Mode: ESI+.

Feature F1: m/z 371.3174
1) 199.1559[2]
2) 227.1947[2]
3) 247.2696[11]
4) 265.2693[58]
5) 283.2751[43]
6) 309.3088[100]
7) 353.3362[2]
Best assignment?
The ion is C22H43O4+. A better scan would help confirm this. Some main peaks are unassigned, so the spectrum may be mixed. RT = 10.8 min

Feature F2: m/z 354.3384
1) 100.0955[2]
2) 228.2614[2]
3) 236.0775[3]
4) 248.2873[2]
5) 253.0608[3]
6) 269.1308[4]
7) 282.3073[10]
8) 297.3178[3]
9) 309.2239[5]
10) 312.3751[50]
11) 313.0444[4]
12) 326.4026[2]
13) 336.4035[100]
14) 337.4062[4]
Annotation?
Ion formula probably C22H44NO2+. A better scan would help confirm this. Some main peaks are unassigned, so the spectrum may be mixed. RT = 11.2 min

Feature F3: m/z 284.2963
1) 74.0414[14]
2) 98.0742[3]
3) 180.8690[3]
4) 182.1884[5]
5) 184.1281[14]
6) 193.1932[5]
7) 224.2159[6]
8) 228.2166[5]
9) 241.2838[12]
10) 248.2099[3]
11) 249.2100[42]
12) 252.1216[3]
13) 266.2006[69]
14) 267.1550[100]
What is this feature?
Ion formula probably C18H38NO+. Some main peaks are unassigned, so the spectrum may be mixed. RT = 11.1 min

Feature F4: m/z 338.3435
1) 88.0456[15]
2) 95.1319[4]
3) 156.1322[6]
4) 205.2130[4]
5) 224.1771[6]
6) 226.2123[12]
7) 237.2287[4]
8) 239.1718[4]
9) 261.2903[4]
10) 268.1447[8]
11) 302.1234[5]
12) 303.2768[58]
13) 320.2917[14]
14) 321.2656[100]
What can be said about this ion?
Ion formula probably C22H44NO+. A better scan would help confirm this. Some main peaks are unassigned, so the spectrum may be mixed. RT = 11.1 min

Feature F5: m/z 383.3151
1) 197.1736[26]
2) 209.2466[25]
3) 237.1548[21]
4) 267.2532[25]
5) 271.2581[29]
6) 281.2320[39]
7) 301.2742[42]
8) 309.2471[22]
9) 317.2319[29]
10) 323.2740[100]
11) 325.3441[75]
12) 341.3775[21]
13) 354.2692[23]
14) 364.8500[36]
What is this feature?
The ion is C21H44NaO4+. Another ion of the same compound would help confirm this. Some main peaks are unassigned, so the spectrum may be mixed. RT = 10.9 min

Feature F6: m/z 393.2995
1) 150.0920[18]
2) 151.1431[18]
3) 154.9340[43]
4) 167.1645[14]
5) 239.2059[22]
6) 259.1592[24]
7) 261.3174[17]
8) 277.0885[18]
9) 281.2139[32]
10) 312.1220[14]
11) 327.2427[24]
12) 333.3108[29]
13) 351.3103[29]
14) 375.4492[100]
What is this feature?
Ion formula probably C22H42NaO4+. Another ion of the same compound would help confirm this. Some main peaks are unassigned, so the spectrum may be mixed. RT = 10.8 min

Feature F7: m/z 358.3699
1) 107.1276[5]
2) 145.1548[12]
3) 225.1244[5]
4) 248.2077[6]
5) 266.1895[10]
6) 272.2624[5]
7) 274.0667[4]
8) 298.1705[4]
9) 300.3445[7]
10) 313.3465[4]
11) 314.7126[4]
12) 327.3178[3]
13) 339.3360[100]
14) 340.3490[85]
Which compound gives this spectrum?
The ion is C22H48NO2+. A better scan would help confirm this. RT = 11.1 min

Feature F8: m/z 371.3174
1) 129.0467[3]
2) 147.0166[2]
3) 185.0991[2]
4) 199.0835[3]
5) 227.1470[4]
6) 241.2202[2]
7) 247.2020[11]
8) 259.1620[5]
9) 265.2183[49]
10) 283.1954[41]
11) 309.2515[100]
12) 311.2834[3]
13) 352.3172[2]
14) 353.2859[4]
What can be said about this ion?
The ion is C22H43O4+. A better scan would help confirm this. Some main peaks are unassigned, so the spectrum may be mixed. RT = 11.2 min

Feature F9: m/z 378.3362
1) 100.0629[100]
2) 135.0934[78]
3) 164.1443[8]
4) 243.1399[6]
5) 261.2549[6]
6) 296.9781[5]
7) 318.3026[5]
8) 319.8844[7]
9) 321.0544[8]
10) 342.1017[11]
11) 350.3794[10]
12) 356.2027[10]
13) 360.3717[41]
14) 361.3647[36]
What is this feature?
Ion formula probably C22H45NNaO2+. Another ion of the same compound would help confirm this. Some main peaks are unassigned, so the spectrum may be mixed. RT = 11.3 min

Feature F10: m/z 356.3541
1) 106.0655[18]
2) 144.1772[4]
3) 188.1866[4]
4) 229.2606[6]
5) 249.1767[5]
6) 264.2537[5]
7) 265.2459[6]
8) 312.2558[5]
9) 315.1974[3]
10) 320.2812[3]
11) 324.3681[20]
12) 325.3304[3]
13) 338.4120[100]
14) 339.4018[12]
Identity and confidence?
The ion is C22H46NO2+. Some main peaks are unassigned, so the spectrum may be mixed. RT = 11.1 min

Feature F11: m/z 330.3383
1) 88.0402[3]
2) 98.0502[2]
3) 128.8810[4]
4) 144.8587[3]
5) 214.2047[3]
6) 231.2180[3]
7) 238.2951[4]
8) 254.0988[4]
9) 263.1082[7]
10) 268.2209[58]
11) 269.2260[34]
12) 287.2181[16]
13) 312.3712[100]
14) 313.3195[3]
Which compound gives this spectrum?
Ion formula probably C20H44NO2+. Some main peaks are unassigned, so the spectrum may be mixed. RT = 10.9 min

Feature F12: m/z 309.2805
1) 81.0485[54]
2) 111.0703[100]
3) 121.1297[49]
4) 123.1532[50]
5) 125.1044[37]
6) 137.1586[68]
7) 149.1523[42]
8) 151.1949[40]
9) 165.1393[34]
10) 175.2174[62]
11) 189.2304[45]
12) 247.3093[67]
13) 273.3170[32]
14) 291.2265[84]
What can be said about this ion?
Ion formula probably C20H37O2+. Some main peaks are unassigned, so the spectrum may be mixed. RT = 11.2 min

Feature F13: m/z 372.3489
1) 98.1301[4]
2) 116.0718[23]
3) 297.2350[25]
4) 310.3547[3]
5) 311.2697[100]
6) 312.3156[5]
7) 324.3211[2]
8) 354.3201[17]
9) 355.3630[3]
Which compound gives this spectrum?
Ion formula probably C22H46NO3+. Some main peaks are unassigned, so the spectrum may be mixed. RT = 11.0 min

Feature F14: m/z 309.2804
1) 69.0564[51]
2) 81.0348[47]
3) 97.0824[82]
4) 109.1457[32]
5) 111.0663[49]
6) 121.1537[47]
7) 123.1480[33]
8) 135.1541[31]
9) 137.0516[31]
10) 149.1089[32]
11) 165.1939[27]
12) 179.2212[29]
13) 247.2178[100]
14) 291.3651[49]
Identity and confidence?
Ion formula probably C20H37O2+. Some main peaks are unassigned, so the spectrum may be mixed. RT = 10.8 min

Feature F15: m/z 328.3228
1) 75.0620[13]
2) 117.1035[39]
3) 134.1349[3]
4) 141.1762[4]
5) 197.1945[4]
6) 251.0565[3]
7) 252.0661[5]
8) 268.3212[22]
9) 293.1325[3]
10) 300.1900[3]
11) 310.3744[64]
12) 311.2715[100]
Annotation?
The ion is C20H42NO2+. Some main peaks are unassigned, so the spectrum may be mixed. RT = 11.2 min

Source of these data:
Organism or sample type: Homo sapiens
Instrument: LTQ Orbitrap Velos
Preparation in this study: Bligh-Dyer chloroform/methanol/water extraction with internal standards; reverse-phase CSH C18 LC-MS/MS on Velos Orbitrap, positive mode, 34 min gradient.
Sample metadata: time: 48 h; strain: HEK293T; treatment: viral protein NSP8 plasmid; material: cells
Study: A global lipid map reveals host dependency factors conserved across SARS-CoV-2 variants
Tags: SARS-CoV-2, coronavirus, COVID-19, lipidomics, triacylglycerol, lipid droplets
